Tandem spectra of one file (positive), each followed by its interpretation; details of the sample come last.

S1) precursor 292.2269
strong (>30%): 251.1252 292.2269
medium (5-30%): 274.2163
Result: Losses from the precursor: H2O to 274.2163. Tentative composition C18H30NO2+. Some main peaks are unassigned, so the spectrum may be mixed. Elutes at 347 s.

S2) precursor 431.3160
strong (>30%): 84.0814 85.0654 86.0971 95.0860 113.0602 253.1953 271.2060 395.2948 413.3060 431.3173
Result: Losses from the precursor: H2O to 413.3060, 2 H2O to 395.2948. Low-mass fragments fit 113.0602 C6H9O2+, 86.0971 C5H12N+, 85.0654 C5H9O+. Elutes at 299 s.

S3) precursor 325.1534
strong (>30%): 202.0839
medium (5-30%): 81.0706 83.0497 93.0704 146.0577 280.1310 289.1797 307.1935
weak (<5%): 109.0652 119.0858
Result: Low-mass fragments fit 93.0704 C7H9+, 83.0497 C5H7O+, 81.0706 C6H9+. Elutes at 270 s.

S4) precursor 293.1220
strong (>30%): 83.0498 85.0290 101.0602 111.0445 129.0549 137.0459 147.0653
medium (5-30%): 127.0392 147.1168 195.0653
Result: Losses from the precursor: C6H10O4 to 147.0653. Low-mass fragments fit 129.0549 C6H9O3+, 101.0602 C5H9O2+, 85.0290 C4H5O2+. Elutes at 262 s.

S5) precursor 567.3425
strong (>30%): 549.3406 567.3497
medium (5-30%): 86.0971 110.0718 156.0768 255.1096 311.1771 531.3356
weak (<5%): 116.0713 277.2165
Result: Low-mass fragments fit 156.0768 C6H10N3O2+, 116.0713 C5H10NO2+, 86.0971 C5H12N+. Elutes at 346 s.

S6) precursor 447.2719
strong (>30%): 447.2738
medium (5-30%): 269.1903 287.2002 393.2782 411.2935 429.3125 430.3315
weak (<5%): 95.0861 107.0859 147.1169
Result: Low-mass fragments fit 147.1169 C11H15+, 107.0859 C8H11+, 95.0861 C7H11+. Elutes at 373 s.

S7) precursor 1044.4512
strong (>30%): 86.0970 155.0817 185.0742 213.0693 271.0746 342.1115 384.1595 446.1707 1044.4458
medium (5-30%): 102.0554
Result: Low-mass fragments fit 155.0817 C7H11N2O2+, 102.0554 C4H8NO2+, 86.0970 C5H12N+. Elutes at 280 s.

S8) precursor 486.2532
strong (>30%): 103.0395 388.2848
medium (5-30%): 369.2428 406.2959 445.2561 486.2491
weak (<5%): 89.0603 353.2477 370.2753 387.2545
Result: Losses from the precursor: SO3 to 406.2959. Low-mass fragments fit 103.0395 C4H7O3+. Elutes at 342 s.

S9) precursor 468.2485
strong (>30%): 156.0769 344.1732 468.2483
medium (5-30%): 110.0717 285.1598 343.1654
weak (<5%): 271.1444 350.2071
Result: Low-mass fragments fit 156.0769 C6H10N3O2+. Ranked ion formulas (unconfirmed): C26H34N3O5+ (95% of fragment height). Elutes at 307 s.

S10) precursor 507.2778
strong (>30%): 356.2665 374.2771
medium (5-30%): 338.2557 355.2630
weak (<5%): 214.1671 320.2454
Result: No annotation. Elutes at 374 s.

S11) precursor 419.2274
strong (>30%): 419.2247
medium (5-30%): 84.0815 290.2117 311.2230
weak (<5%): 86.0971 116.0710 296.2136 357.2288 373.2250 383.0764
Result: Low-mass fragments fit 116.0710 C5H10NO2+, 86.0971 C5H12N+, 84.0815 C5H10N+. Elutes at 267 s.

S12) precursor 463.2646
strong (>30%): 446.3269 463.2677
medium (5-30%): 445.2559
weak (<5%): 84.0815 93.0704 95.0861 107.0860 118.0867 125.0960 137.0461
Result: Losses from the precursor: H2O to 445.2559. Tentative composition C21H39N2O9+. This ion alone may not settle the call. Elutes at 333 s.

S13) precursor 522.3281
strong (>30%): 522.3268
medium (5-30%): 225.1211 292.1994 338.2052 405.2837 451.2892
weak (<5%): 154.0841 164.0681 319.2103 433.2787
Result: C24H45N5NaO6+; most likely C24H45N5O6 as [M+Na]+. No structure assigned. This ion alone may not settle the call. Estimated probability 0.90. Elutes at 288 s.

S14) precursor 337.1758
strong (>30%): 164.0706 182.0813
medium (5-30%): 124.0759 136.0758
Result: Ranked ion formulas (unconfirmed): C17H25N2O5+ (92% of fragment height). The first would be C17H24N2O5 as [M+H]+. Under C17H25N2O5+: main product ions: 182.0813 C9H12NO3+, 164.0706 C9H10NO2+. Elutes at 264 s.

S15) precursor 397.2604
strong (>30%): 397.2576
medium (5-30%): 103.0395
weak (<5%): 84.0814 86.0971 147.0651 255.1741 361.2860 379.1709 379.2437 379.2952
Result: Low-mass fragments fit 103.0395 C4H7O3+, 86.0971 C5H12N+, 84.0814 C5H10N+. Elutes at 283 s.

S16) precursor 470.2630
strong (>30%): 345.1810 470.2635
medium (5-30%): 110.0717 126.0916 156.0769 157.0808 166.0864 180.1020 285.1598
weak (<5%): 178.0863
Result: Low-mass fragments fit 156.0769 C6H10N3O2+, 126.0916 C7H12NO+. Ranked ion formulas (unconfirmed): C24H37N3NaO5+ (86% of fragment height). Elutes at 317 s.

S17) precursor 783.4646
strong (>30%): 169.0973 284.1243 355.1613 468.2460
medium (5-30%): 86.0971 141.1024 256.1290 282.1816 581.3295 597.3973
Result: Low-mass fragments fit 141.1024 C7H13N2O+, 86.0971 C5H12N+. Elutes at 330 s.

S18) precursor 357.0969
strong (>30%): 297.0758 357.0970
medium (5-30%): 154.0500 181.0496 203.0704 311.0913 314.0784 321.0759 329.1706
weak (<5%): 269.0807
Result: Losses from the precursor: 2 H2O to 321.0759, CH2O2 to 311.0913, C2H4O2 to 297.0758. C19H17O7+; most likely C19H16O7 as [M+H]+. No structure assigned. Estimated probability 0.75. Elutes at 287 s.

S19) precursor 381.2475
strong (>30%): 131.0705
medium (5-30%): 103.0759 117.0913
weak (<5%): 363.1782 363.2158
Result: Tentative composition C18H37O8+. Estimated probability 0.61. Elutes at 328 s.
Ranked candidates for C18H36O8 [M+H]+: CC(O)COC(C)COC(C)COC(C)COC(C)COC(C)C(=O)O (in silico) (13%); something else (87%)

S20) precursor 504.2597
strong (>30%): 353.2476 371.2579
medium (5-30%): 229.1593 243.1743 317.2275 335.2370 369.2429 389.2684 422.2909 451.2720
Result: Ranked ion formulas (unconfirmed): C27H38NO8+ (88% of fragment height). Elutes at 358 s.

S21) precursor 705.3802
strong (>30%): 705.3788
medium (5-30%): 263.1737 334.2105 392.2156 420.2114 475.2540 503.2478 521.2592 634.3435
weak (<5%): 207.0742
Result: Ranked ion formulas (unconfirmed): C33H57N2O14+ (94% of fragment height). Elutes at 357 s.

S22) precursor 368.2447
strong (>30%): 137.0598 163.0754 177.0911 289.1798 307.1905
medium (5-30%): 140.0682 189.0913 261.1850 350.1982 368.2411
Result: Ranked ion formulas (unconfirmed): C20H34NO5+ (76% of fragment height). Under C20H34NO5+: fragment formulas: 307.1905 C18H27O4+, 289.1798 C18H25O3+, 163.0754 C10H11O2+, 137.0598 C8H9O2+. Elutes at 350 s.

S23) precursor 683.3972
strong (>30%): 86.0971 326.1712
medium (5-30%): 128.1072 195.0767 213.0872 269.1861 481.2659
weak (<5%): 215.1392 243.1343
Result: Low-mass fragments fit 128.1072 C7H14NO+, 86.0971 C5H12N+. Elutes at 357 s.

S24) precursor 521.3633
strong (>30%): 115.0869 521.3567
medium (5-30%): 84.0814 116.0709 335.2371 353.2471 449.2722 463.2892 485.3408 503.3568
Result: Low-mass fragments fit 116.0709 C5H10NO2+, 115.0869 C5H11N2O+, 84.0814 C5H10N+. Elutes at 324 s.

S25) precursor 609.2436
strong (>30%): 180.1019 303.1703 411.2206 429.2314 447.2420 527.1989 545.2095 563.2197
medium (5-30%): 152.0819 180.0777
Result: Low-mass fragments fit 152.0819 C7H10N3O+. Elutes at 366 s.

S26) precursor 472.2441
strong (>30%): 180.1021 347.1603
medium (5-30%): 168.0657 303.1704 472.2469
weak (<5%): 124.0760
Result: Tentative composition C25H34N3O6+. This ion alone may not settle the call. Estimated probability 0.58. Elutes at 331 s.

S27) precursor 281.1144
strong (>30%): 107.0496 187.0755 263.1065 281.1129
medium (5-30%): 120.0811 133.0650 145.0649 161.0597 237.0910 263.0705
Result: Low-mass fragments fit 120.0811 C8H10N+, 107.0496 C7H7O+. Elutes at 278 s.

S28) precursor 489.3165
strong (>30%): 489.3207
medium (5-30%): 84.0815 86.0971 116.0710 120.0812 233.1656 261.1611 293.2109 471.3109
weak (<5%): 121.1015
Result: Low-mass fragments fit 120.0812 C8H10N+, 86.0971 C5H12N+, 84.0815 C5H10N+. Elutes at 341 s.

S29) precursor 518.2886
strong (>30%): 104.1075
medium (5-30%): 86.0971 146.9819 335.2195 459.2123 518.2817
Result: Peaks explained: 335.2195 C18H32NaO4+, 104.1075 C5H14NO+. C23H46NNaO8P+; most likely C23H46NO8P as [M+Na]+. No structure assigned. Likely class: Glycerophospholipids. Estimated probability 0.81. Elutes at 317 s.

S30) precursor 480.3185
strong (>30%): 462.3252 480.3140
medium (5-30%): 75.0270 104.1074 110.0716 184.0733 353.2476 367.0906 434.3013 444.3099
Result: Low-mass fragments fit 110.0716 C5H8N3+, 104.1074 C5H14NO+. Elutes at 384 s.

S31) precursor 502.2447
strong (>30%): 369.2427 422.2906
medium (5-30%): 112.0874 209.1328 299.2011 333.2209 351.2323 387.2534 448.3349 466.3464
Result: Composition C24H40NO8S+; not identified further. Elutes at 361 s.

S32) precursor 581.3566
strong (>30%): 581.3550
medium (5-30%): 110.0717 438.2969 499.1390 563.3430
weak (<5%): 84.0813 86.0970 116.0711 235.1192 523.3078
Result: Low-mass fragments fit 116.0711 C5H10NO2+, 86.0970 C5H12N+, 84.0813 C5H10N+. Elutes at 299 s.

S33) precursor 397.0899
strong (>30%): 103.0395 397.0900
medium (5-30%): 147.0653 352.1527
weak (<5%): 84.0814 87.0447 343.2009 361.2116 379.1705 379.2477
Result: C19H18NaO8+; most likely C19H18O8 as [M+Na]+. No structure assigned. This ion alone may not settle the call. Estimated probability 0.83. Elutes at 288 s.

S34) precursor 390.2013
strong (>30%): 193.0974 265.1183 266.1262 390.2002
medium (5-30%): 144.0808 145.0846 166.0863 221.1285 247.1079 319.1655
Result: Low-mass fragments fit 144.0808 C10H10N+. Ranked ion formulas (unconfirmed): C20H28N3O5+ (100% of fragment height). Elutes at 263 s.

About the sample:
Sample origin: Mus musculus
MS platform: Q Exactive
Study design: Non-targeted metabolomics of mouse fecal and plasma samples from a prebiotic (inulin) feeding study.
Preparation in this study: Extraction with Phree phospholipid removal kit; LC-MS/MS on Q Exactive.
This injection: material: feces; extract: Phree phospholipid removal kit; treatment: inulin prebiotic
Project: Plasma and Fecal Samples
